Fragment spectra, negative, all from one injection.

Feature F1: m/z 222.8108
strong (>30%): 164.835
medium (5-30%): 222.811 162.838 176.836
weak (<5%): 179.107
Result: Reads as inorganic or metal-containing ion. RT 0.9 min. Energy setting: 25.

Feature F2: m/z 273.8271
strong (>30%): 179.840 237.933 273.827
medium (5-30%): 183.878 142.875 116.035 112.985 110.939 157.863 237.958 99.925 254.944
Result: Reads as inorganic or metal-containing ion. RT 1.0 min. Energy setting: 25.

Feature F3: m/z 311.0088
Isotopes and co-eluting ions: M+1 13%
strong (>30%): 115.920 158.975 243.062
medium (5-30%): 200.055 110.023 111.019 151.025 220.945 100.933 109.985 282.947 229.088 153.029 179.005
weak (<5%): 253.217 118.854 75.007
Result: Reads as metal adduct ion. RT 1.0 min. Energy setting: 25.

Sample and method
Organism: Mus musculus
Mass spectrometer: Thermo Q Exactive Plus Orbitrap
Study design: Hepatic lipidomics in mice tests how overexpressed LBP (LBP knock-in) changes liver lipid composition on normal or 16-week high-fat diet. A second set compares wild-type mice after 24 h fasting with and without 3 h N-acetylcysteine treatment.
Sample metadata: treatment: 24 h fasting then N-acetylcysteine; material: liver; method: negative mode, reversed phase C18; time: 3 h NAC; genotype: wild type
Study: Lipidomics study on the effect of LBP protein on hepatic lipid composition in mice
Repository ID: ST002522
